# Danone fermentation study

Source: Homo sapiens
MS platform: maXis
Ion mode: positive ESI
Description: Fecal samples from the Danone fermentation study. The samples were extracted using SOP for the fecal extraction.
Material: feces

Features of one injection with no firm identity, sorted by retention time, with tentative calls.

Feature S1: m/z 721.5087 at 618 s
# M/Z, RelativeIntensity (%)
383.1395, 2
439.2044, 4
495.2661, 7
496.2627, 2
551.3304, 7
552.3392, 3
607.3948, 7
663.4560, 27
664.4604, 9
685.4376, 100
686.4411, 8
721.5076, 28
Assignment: Tentative composition C44H70N2O4P+. Another ion of the same compound would help confirm this. Much of the strong signal is not assigned to this ion.

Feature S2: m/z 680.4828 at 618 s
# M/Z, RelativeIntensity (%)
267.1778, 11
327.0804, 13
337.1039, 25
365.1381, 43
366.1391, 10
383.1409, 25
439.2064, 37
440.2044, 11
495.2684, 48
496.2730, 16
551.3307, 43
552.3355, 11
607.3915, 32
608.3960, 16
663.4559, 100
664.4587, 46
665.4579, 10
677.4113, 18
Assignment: [M+NH4]+ of C42H63O4P, probably Tris(2,4-di-tert-butylphenyl)phosphate, CC(C)(C)c1ccc(OP(=O)(Oc2ccc(C(C)(C)C)cc2C(C)(C)C)Oc2ccc(C(C)(C)C)cc2C(C)(C)C)c(C(C)(C)C)c1.

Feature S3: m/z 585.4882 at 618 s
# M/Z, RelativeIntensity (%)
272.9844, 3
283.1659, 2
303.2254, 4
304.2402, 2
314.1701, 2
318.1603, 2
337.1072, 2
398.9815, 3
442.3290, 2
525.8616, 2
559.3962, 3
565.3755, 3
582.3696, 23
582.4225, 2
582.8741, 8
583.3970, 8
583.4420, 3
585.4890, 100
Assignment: Tentative composition C38H65O4+. A better scan would help confirm this.

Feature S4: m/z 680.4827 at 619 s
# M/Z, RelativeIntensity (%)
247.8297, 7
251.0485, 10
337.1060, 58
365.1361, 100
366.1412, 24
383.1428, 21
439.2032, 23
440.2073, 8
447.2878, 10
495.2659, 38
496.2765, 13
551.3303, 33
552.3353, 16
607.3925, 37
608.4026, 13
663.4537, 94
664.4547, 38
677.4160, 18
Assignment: Tentative composition C42H67NO4P+.

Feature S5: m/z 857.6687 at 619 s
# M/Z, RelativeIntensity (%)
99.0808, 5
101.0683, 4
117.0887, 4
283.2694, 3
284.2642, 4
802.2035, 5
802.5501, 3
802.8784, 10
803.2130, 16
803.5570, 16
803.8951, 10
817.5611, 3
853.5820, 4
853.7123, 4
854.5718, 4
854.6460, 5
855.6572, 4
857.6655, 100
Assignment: By mass alone: 99.0808 C6H11O+. No confident formula. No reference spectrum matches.

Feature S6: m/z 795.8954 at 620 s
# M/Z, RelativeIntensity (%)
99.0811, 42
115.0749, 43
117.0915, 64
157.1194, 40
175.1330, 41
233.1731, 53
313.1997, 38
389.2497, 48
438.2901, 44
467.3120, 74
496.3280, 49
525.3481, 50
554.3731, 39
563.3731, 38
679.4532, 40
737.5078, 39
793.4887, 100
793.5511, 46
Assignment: By mass alone: 117.0915 C6H13O2+, 99.0811 C6H11O+. No confident formula. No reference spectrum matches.

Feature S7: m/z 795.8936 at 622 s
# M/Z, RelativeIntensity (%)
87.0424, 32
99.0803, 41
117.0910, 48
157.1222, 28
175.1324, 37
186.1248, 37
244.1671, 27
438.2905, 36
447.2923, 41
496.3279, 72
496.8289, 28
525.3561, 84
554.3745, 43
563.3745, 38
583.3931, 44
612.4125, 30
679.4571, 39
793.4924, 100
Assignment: By mass alone: 157.1222 C9H17O2+, 117.0910 C6H13O2+, 99.0803 C6H11O+. No confident formula. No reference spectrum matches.

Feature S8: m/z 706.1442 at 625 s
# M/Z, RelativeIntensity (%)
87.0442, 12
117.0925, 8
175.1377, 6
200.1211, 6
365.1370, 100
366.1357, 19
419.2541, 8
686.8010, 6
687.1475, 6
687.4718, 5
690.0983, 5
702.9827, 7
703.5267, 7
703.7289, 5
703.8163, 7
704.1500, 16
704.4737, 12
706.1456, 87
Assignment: By mass alone: 87.0442 C4H7O2+. No confident formula. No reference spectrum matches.

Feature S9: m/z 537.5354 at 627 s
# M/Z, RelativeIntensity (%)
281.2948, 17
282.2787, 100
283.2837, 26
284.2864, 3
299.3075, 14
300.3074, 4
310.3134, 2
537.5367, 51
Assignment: [M+H]+ of C34H68N2O2; a weak lead is N-[2-(hexadecanoylamino)ethyl]hexadecanamide, CCCCCCCCCCCCCCCC(=O)NCCNC(=O)CCCCCCCCCCCCCCC or something close to it. A better scan would help confirm this.
Fragment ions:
281.2948: C18H37N2+
282.2787: C18H36NO+
537.5367: C34H69N2O2+ (precursor)
Candidates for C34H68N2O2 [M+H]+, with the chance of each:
0.70 N-[2-(hexadecanoylamino)ethyl]hexadecanamide, CCCCCCCCCCCCCCCC(=O)NCCNC(=O)CCCCCCCCCCCCCCC
0.30 not listed

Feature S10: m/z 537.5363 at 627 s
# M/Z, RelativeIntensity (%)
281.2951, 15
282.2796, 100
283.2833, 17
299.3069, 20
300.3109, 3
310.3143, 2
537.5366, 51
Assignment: [M+H]+ of C34H68N2O2; a weak lead is N-[2-(hexadecanoylamino)ethyl]hexadecanamide, CCCCCCCCCCCCCCCC(=O)NCCNC(=O)CCCCCCCCCCCCCCC or something close to it. Class: Fatty Acyls.
Fragment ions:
281.2951: C18H37N2+
282.2796: C18H36NO+
299.3069: C18H39N2O+
537.5366: C34H69N2O2+ (precursor)
Candidates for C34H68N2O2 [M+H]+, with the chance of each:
0.68 N-[2-(hexadecanoylamino)ethyl]hexadecanamide, CCCCCCCCCCCCCCCC(=O)NCCNC(=O)CCCCCCCCCCCCCCC
0.32 not listed

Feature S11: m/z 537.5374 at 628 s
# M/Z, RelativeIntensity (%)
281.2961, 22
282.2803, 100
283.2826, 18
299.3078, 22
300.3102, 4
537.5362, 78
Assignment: [M+H]+ of C34H68N2O2; a weak lead is N-[2-(hexadecanoylamino)ethyl]hexadecanamide, CCCCCCCCCCCCCCCC(=O)NCCNC(=O)CCCCCCCCCCCCCCC or something close to it.
Fragment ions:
281.2961: C18H37N2+
282.2803: C18H36NO+
537.5362: C34H69N2O2+ (precursor)
Candidates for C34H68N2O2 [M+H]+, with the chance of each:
0.68 N-[2-(hexadecanoylamino)ethyl]hexadecanamide, CCCCCCCCCCCCCCCC(=O)NCCNC(=O)CCCCCCCCCCCCCCC
0.32 not listed

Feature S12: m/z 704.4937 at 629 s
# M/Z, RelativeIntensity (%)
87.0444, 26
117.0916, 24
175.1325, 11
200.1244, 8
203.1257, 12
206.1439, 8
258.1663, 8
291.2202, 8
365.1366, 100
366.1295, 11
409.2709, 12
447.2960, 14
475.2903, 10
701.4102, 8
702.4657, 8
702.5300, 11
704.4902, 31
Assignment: By mass alone: 117.0916 C6H13O2+, 87.0444 C4H7O2+. No confident formula. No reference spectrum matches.

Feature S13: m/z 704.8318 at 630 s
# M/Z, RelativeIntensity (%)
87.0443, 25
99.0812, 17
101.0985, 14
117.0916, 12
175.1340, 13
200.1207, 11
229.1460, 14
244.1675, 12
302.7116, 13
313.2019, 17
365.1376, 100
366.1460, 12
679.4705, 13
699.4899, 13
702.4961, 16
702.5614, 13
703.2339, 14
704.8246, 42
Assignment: By mass alone: 117.0916 C6H13O2+, 87.0443 C4H7O2+. No confident formula. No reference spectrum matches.

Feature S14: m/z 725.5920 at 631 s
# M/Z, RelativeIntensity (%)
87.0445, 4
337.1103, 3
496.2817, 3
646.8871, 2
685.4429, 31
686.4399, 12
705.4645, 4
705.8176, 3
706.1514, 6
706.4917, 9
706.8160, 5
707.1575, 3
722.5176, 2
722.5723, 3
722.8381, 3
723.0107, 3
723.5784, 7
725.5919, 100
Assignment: By mass alone: 87.0445 C4H7O2+. No confident formula. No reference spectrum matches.

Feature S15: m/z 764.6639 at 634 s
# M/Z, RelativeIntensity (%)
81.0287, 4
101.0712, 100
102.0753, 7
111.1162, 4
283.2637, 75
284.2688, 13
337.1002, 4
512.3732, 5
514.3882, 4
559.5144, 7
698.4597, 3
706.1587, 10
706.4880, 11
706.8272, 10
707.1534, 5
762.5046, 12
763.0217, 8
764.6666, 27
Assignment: Tentative composition C43H90NO9+.

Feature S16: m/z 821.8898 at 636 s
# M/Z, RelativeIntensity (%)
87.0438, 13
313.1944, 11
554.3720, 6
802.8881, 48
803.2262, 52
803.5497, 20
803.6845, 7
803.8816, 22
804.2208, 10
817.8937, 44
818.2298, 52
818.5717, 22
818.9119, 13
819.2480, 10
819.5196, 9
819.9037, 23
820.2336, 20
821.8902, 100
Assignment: Neutral losses: H2O to 803.8816. By mass alone: 87.0438 C4H7O2+. No confident formula. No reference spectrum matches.

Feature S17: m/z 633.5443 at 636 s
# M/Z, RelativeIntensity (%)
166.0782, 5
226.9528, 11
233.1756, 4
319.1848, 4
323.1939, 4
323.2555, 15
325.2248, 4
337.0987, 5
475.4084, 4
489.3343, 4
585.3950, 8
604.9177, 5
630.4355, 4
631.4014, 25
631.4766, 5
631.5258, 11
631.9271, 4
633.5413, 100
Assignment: Tentative composition C38H74NaO5+. Another ion of the same compound would help confirm this.

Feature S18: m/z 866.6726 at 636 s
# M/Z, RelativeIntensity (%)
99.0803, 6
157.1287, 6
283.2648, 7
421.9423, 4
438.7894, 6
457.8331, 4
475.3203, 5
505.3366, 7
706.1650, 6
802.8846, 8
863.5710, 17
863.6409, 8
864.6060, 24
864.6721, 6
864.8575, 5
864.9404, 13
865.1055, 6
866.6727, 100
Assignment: Tentative composition C48H93NNaO10+. Another ion of the same compound would help confirm this.

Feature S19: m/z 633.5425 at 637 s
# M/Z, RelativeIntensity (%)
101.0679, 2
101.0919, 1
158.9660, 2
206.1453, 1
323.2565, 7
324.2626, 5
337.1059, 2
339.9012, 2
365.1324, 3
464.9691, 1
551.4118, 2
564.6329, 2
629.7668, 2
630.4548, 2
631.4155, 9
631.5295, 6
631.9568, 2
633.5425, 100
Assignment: Tentative composition C38H74NaO5+. Another ion of the same compound would help confirm this.

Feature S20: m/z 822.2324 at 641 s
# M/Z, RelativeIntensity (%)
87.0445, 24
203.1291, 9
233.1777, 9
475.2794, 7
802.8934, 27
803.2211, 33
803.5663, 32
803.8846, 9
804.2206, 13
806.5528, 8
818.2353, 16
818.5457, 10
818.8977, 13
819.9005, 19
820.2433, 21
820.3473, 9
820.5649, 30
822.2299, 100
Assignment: Neutral losses: H2O to 804.2206. By mass alone: 87.0445 C4H7O2+. No confident formula. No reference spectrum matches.

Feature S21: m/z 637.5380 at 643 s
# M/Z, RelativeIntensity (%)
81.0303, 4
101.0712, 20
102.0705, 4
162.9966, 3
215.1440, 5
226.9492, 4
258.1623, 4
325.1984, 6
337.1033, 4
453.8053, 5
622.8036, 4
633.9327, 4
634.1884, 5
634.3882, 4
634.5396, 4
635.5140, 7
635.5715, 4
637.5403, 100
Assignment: Reads as inorganic or metal-containing ion. A better scan would help confirm this.

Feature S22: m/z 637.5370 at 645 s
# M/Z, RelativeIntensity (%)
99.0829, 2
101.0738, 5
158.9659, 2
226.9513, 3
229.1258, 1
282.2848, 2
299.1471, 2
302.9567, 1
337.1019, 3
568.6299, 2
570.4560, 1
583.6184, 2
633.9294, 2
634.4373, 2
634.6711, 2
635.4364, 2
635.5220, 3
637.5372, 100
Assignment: Reads as inorganic or metal-containing ion. A better scan would help confirm this.

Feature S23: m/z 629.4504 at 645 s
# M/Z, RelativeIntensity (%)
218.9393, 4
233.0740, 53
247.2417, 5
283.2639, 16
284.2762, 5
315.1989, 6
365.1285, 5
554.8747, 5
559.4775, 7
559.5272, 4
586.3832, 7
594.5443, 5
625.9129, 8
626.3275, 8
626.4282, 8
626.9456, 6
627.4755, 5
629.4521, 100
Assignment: Tentative composition C37H61N2O6+. A better scan would help confirm this.

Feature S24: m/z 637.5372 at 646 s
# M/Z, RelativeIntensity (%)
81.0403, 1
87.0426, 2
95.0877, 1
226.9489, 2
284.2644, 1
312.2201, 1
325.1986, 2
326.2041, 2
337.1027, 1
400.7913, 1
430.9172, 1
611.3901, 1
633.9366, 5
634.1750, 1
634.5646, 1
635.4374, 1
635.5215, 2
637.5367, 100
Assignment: Reads as inorganic or metal-containing ion. A better scan would help confirm this.

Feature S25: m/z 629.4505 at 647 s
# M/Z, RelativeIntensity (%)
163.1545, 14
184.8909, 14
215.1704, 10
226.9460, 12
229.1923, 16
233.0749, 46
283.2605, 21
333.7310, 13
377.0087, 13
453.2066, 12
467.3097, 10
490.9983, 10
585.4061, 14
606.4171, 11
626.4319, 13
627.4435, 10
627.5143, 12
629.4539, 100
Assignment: Tentative composition C37H61N2O6+. A better scan would help confirm this.
